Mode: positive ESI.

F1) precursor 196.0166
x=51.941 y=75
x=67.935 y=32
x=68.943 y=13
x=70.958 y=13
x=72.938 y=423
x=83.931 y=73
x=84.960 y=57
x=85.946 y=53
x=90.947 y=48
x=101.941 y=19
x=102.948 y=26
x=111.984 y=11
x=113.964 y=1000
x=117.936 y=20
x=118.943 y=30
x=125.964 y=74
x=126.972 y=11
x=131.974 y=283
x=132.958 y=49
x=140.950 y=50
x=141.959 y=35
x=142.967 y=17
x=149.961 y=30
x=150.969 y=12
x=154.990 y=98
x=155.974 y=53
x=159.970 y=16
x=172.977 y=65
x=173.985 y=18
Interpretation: Reads as inorganic or metal-containing ion. Confidence 0.80.

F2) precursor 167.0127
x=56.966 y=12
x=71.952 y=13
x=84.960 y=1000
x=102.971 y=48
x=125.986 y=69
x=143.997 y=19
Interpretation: Reads as inorganic or metal-containing ion. Confidence 0.80.

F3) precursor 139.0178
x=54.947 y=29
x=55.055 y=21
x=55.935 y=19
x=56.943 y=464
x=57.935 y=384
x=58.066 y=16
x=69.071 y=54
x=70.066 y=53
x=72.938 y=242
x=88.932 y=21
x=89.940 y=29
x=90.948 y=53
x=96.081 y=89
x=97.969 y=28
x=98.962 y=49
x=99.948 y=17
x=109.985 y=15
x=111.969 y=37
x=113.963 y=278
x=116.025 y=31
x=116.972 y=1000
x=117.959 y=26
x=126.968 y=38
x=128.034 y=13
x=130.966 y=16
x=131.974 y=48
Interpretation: Reads as inorganic or metal-containing ion. Confidence 0.80.

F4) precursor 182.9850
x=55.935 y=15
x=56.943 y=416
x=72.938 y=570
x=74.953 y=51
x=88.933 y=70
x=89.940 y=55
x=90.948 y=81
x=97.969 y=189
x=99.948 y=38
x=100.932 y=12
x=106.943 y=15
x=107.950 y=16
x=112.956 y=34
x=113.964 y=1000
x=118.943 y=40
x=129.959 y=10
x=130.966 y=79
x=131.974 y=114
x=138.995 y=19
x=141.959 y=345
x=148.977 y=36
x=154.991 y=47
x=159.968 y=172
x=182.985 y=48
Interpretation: Reads as inorganic or metal-containing ion. Confidence 0.80.

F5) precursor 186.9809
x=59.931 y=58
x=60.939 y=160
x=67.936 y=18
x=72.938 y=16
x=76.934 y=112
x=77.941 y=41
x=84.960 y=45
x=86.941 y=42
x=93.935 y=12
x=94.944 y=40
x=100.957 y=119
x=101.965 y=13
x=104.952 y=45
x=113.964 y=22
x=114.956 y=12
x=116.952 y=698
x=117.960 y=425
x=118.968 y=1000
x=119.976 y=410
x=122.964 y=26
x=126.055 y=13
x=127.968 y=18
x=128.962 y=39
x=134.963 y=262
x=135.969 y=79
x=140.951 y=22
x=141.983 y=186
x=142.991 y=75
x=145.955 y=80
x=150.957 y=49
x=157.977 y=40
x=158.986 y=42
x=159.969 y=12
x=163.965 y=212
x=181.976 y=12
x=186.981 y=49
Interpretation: Reads as inorganic or metal-containing ion. Confidence 0.80.

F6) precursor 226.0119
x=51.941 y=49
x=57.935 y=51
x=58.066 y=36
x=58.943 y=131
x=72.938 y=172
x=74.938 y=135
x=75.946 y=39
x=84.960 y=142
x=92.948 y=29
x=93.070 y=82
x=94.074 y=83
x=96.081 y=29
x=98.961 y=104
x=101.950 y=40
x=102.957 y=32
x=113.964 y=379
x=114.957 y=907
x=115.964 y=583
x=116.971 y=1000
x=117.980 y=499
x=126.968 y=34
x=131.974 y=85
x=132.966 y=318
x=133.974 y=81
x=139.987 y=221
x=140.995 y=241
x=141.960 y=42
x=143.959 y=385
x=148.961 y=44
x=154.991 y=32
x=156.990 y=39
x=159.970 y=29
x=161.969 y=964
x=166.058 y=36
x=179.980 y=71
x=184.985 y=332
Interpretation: Reads as inorganic or metal-containing ion. Confidence 0.80.

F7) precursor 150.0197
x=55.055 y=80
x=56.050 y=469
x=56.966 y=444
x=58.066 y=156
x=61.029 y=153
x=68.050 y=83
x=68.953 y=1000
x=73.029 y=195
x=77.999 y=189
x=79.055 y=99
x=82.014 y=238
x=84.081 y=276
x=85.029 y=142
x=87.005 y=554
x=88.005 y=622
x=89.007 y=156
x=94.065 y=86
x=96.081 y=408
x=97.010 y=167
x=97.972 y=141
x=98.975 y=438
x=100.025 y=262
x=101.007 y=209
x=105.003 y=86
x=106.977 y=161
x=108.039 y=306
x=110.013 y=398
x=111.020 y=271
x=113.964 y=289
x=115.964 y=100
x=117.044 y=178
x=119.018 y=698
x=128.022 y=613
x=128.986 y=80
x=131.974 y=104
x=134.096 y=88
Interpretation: By mass alone: 85.029 C4H5O2+, 73.029 C3H5O2+. Formula: undetermined. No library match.

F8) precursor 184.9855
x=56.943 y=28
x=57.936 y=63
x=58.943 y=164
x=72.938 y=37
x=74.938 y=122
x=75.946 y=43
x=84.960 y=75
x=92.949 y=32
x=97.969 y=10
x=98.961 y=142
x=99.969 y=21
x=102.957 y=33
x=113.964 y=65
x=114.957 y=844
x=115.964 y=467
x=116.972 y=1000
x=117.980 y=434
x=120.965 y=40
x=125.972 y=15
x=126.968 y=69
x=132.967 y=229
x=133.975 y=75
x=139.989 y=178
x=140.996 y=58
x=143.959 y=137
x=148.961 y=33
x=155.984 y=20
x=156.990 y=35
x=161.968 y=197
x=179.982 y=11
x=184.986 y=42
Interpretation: Reads as inorganic or metal-containing ion. Confidence 0.80.

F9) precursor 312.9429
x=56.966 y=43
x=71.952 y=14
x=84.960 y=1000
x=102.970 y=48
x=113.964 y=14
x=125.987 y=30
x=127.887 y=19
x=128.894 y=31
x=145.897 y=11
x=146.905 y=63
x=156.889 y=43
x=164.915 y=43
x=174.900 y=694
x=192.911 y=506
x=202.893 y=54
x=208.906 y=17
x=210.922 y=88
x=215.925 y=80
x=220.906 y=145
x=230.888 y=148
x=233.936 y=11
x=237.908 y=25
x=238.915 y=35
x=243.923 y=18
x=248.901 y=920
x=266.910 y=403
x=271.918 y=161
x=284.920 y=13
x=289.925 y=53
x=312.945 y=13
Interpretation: Reads as inorganic or metal-containing ion. Confidence 0.80.

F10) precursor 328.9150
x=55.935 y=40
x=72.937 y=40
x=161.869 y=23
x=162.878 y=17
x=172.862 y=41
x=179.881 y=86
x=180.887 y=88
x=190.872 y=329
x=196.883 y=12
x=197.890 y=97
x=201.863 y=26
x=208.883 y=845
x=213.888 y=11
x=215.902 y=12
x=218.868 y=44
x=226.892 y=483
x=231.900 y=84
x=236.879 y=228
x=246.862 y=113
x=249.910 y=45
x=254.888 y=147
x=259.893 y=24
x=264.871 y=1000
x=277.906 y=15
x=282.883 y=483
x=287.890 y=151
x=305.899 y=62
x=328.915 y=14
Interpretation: Reads as inorganic or metal-containing ion. Confidence 0.80.

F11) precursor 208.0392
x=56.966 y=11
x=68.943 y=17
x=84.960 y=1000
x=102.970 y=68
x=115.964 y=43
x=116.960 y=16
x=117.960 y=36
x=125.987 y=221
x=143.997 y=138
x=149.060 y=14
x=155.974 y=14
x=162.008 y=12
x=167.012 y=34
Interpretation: Probably not a sample metabolite as such: calcium adduct ion, CaC7H10N3O2+. Confidence 0.80.

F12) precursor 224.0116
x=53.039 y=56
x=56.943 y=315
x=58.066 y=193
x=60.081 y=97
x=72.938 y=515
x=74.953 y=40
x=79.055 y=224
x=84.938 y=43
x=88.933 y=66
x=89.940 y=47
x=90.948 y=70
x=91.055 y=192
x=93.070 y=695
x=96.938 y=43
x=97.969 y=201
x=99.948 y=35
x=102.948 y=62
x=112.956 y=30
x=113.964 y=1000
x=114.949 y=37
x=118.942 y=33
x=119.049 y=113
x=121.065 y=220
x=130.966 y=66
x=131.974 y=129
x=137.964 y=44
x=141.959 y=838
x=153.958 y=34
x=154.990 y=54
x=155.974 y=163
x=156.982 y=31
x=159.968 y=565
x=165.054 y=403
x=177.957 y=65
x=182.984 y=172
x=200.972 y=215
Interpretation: Reads as inorganic or metal-containing ion. Confidence 0.80.

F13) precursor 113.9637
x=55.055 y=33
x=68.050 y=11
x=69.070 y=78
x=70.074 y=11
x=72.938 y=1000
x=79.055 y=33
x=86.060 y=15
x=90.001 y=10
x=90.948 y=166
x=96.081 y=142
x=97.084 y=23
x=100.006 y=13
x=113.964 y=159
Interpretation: Probably not a sample metabolite as such: iron adduct ion, FeC2H4NO+. Confidence 0.97.

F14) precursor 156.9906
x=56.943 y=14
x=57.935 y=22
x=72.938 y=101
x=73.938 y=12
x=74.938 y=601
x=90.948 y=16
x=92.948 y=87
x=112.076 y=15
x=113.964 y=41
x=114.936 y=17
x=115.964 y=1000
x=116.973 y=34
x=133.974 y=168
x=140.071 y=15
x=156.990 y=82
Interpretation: Reads as inorganic or metal-containing ion. Confidence 0.80.

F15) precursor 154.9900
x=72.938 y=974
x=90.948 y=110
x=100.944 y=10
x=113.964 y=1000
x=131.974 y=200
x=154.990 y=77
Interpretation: Reads as inorganic or metal-containing ion. Confidence 0.80.
